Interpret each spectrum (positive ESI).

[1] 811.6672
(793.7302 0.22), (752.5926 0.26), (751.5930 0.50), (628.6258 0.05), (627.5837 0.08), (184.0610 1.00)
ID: Best ion formula, uncertain: C47H92N2O6P+. RT 22.4 min.

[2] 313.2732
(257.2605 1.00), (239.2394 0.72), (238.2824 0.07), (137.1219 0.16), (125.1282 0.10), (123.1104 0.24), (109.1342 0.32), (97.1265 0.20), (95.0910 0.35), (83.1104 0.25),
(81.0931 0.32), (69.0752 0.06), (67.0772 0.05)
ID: Best ion formula, uncertain: C19H37O3+. This scan alone may not settle the call. Much of the strong signal is not assigned to this ion. RT 22.4 min.

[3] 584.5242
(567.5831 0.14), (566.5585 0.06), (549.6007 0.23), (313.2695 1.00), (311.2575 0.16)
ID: Ion formula C35H70NO5+; adduct and structure open. Much of the strong signal is not assigned to this ion. RT 22.5 min.

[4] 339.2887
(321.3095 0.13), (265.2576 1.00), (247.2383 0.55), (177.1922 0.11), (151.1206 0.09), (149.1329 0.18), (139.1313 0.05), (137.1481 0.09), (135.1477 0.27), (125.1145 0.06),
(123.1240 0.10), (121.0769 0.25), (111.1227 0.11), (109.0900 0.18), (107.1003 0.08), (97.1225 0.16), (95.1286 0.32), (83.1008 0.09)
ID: Best ion formula, uncertain: C21H39O3+. Much of the strong signal is not assigned to this ion. RT 22.5 min.

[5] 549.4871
(549.4879 0.62) C35H65O4+ (precursor), (313.2740 0.22) C19H37O3+, (282.2794 0.18), (265.2721 0.31), (264.2687 1.00), (252.2690 0.12), (239.2372 0.11) C16H31O+, (237.2222 0.09) C16H29O+, (219.2110 0.17) C16H27+, (149.1326 0.10) C11H17+,
(137.1327 0.13) C10H17+, (135.1170 0.27) C10H15+, (123.1169 0.18) C9H15+, (121.1012 0.35) C9H13+, (111.0804 0.11) C7H11O+, (109.1012 0.23) C8H13+, (97.1010 0.17) C7H13+, (95.0853 0.35) C7H11+
ID: Ion formula C35H65O4+; adduct and structure open. Likely class: Glycerolipids. RT 22.6 min.

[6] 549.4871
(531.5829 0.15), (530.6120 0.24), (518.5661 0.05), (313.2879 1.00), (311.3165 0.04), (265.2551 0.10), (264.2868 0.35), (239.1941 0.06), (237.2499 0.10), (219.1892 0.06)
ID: Ion formula C35H65O4+; adduct and structure open. This scan alone may not settle the call. Much of the strong signal is not assigned to this ion. RT 22.6 min.

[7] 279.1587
(279.1563 0.17) C16H23O4+ (precursor), (149.0236 1.00) C8H5O3+, (137.0963 0.06) C9H13O+, (109.1020 0.05) C8H13+
ID: Tentatively Dibutyl phthalate, CCCCOC(=O)c1ccccc1C(=O)OCCCC or a related isomer (C16H22O4, [M+H]+). RT 22.6 min.
Chance of each structure for C16H22O4 [M+H]+: Dibutyl phthalate, CCCCOC(=O)c1ccccc1C(=O)OCCCC 0.51 | Diisobutyl phthalate, CC(C)COC(=O)c1ccccc1C(=O)OCC(C)C 0.07 | MEHP, CCCCC(CC)COC(=O)c1ccccc1C(=O)O 0.05 | none of these 0.37

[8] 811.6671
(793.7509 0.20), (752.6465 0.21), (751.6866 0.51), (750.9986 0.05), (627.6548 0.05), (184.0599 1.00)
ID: Best ion formula, uncertain: C47H92N2O6P+. This scan alone may not settle the call. RT 22.6 min.

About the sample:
Organism: Homo sapiens
Mass spectrometer: LTQ Orbitrap Velos
Material: hepatocarcinoma cell line cells
Time: 72 h
Extract: chloroform/methanol lipid phase (MPLEx)
Method: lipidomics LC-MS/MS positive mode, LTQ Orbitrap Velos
Treatment: Ebola virus infection
Dataset: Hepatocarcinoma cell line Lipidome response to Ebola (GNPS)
